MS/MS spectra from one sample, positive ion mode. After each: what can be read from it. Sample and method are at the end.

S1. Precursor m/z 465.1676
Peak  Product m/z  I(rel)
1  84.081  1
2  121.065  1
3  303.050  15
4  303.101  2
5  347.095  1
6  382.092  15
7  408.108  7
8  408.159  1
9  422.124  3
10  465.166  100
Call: C25H25N2O7+; most likely C25H24N2O7 as [M+H]+. No structure assigned. A better scan would help confirm this. Retention 1.9 min.
Annotated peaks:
  84.081: C5H10N+
  121.065: C8H9O+
  303.050: C15H11O7+
  303.101: C20H15O3+
  382.092: C20H16NO7+ (C5H9N lost)
  408.108: C22H18NO7+ (C3H7N lost)
  422.124: C23H20NO7+ (C2H5N lost)
  465.166: precursor

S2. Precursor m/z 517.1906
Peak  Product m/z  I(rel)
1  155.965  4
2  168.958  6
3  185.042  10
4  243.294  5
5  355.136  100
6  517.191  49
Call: Best ion formula, uncertain: C21H34NaO13+. Retention 5.0 min.
Annotated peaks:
  185.042: C6H10NaO5+
  355.136: C15H24NaO8+
  517.191: precursor

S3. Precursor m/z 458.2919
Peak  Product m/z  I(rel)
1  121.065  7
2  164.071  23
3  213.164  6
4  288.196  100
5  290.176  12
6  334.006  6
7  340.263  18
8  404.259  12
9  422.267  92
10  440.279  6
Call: Best ion formula, uncertain: C27H40NO5+. Retention 5.2 min.
Annotated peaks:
  121.065: C8H9O+
  164.071: C9H10NO2+
  213.164: C16H21+
  288.196: C18H26NO2+
  290.176: C17H24NO3+
  340.263: C23H34NO+
  404.259: C27H34NO2+ (3 H2O lost)
  440.279: C27H38NO4+ (H2O lost)

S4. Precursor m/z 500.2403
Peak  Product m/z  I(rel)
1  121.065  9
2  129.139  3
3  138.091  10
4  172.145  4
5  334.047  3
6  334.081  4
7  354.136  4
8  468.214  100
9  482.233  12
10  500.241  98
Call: Precursor loses CH4O to 468.214. Tentative formulas, best first: C26H34N3O7+ (score 0.64, explains 76%). The first would be C26H33N3O7 as [M+H]+. Assuming C26H34N3O7+: assigned ions: 468.214 C25H30N3O6+, 354.136 C20H20NO5+, 172.145 C8H18N3O+, 138.091 C8H12NO+, 121.065 C8H9O+. Retention 1.9 min.

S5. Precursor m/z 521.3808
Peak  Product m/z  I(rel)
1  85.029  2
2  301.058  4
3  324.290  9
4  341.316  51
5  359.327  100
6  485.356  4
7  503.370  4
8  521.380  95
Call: Precursor loses C6H10O5 to 359.327, C6H12O6 to 341.316. Tentative formulas, best first: C26H53N2O8+ (score 0.83, explains 86%). The first would be C26H52N2O8 as [M+H]+. Assuming C26H53N2O8+: peaks explained: 503.370 C26H51N2O7+, 359.327 C20H43N2O3+, 341.316 C20H41N2O2+, 324.290 C20H38NO2+. Retention 4.4 min.

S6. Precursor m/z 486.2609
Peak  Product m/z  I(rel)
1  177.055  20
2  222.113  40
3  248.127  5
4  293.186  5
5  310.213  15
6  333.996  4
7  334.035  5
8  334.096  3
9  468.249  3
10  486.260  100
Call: C26H36N3O6+; most likely C26H35N3O6 as [M+H]+. No structure assigned. Likely class: Phenols. Retention 4.0 min.
Annotated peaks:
  177.055: C10H9O3+
  222.113: C12H16NO3+
  293.186: C16H25N2O3+
  310.213: C16H28N3O3+
  468.249: C26H34N3O5+ (H2O lost)
  486.260: precursor
Chance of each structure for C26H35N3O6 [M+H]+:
  COc1cc(C=CC(=O)NCCCCNCCCNC(=O)CCc2ccc(O)c(O)c2)ccc1O (in silico) 0.17
  COc1cc(C=CC(=O)NCCCNCCCCNC(=O)CCc2ccc(O)c(O)c2)ccc1O (in silico) 0.06
  none of these 0.77

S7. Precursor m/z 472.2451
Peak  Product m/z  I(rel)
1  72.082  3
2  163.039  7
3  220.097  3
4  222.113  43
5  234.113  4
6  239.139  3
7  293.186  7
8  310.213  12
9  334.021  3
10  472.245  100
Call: [M+H]+ of C25H33N3O6; a weak lead is O=C(C=Cc1ccc(O)c(O)c1)NCCCCNCCCNC(=O)CCc1ccc(O)c(O)c1 or something close to it. Likely class: Phenols. Retention 2.0 min.
Annotated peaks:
  72.082: C4H10N+
  163.039: C9H7O3+
  220.097: C12H14NO3+
  222.113: C12H16NO3+
  234.113: C13H16NO3+
  239.139: C12H19N2O3+
  293.186: C16H25N2O3+
  310.213: C16H28N3O3+
  472.245: precursor
Chance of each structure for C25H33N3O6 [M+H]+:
  O=C(C=Cc1ccc(O)c(O)c1)NCCCCNCCCNC(=O)CCc1ccc(O)c(O)c1 0.42
  NCCCCN(CCCNC(=O)CCc1ccc(O)c(O)c1)C(=O)C=Cc1ccc(O)c(O)c1 (in silico) 0.03
  none of these 0.55

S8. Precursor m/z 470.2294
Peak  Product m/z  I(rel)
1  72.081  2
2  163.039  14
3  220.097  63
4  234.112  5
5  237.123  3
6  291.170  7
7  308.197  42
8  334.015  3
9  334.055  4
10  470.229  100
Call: [M+H]+ of C25H31N3O6; a weak lead is NCCCN(CCCCNC(=O)C=Cc1ccc(O)c(O)c1)C(=O)C=Cc1ccc(O)c(O)c1 or something close to it. Retention 3.8 min.
Annotated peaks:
  163.039: C9H7O3+
  220.097: C12H14NO3+
  234.112: C13H16NO3+
  237.123: C12H17N2O3+
  291.170: C16H23N2O3+
  308.197: C16H26N3O3+
  470.229: precursor
Chance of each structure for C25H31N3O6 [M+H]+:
  Di-caffeoyl-spermidine, O=C(C=Cc1ccc(O)c(O)c1)NCCCCNCCCNC(=O)C=Cc1ccc(O)c(O)c1 0.30
  NCCCCN(CCCNC(=O)C=Cc1ccc(O)c(O)c1)C(=O)C=Cc1ccc(O)c(O)c1 0.11
  NCCCN(CCCCNC(=O)C=Cc1ccc(O)c(O)c1)C(=O)C=Cc1ccc(O)c(O)c1 0.06
  none of these 0.53

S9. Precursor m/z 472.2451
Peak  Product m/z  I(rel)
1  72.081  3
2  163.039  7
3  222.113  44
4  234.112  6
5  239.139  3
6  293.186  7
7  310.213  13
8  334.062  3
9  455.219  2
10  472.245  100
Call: [M+H]+ of C25H33N3O6; a weak lead is O=C(C=Cc1ccc(O)c(O)c1)NCCCCNCCCNC(=O)CCc1ccc(O)c(O)c1 or something close to it. Likely class: Phenols. Retention 3.7 min.
Annotated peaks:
  72.081: C4H10N+
  163.039: C9H7O3+
  222.113: C12H16NO3+
  234.112: C13H16NO3+
  239.139: C12H19N2O3+
  293.186: C16H25N2O3+
  310.213: C16H28N3O3+
  472.245: precursor
Chance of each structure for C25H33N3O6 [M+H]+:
  O=C(C=Cc1ccc(O)c(O)c1)NCCCCNCCCNC(=O)CCc1ccc(O)c(O)c1 0.36
  NCCCCN(CCCNC(=O)CCc1ccc(O)c(O)c1)C(=O)C=Cc1ccc(O)c(O)c1 (in silico) 0.03
  none of these 0.61

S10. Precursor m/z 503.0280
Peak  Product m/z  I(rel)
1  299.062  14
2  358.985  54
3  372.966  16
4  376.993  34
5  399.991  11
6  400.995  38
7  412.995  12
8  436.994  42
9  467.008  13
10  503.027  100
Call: Precursor loses 2 H2O to 467.008. Retention 4.6 min.

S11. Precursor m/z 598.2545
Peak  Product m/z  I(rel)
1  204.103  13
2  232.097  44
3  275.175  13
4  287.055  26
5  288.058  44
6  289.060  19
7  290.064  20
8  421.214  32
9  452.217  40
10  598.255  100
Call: No annotation. Retention 4.5 min.

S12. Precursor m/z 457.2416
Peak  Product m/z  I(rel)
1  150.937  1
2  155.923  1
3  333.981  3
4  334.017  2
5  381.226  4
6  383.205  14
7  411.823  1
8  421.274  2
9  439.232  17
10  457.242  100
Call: Precursor loses H2O to 439.232. Tentative formulas, best first: C21H38NaO9+ (score 0.83, explains 55%). The first would be C21H38O9 as [M+Na]+. Assuming C21H38NaO9+: fragment formulas: 439.232 C21H36NaO8+, 383.205 C18H32NaO7+, 381.226 C19H34NaO6+. Retention 5.1 min.

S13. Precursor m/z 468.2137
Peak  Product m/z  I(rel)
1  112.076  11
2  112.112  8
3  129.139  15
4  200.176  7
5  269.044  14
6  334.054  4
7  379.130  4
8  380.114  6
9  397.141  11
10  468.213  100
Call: Tentative formulas, best first: C25H30N3O6+ (score 0.87, explains 82%). The first would be C25H29N3O6 as [M+H]+. Assuming C25H30N3O6+: peaks explained: 397.141 C21H21N2O6+, 380.114 C21H18NO6+, 379.130 C21H19N2O5+, 269.044 C15H9O5+, 200.176 C10H22N3O+, 129.139 C7H17N2+, 112.112 C7H14N+, 112.076 C6H10NO+. Retention 3.4 min.

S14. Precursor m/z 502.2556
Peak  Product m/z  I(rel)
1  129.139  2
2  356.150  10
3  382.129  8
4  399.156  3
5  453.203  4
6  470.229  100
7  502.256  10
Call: Precursor loses CH4O to 470.229. Tentative formulas, best first: C26H36N3O7+ (score 0.39, explains 87%). Retention 2.0 min.

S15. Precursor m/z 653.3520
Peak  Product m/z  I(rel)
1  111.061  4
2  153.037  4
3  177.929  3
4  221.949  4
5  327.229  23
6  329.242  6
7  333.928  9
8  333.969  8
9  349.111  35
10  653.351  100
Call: C32H54NaO12+; most likely C32H54O12 as [M+Na]+. No structure assigned. Another ion of the same compound would help confirm this. Retention 5.2 min.
Annotated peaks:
  327.229: C20H32NaO2+
  349.111: C12H22NaO10+
  653.351: precursor

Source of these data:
Sample origin: Nicotiana tabacum
MS platform: Orbitrap Fusion
Study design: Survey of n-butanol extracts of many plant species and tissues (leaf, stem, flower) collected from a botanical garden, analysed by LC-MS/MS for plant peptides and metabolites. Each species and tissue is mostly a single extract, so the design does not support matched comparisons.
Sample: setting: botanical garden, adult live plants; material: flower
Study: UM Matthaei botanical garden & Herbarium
Tags: Plant peptides
Accession: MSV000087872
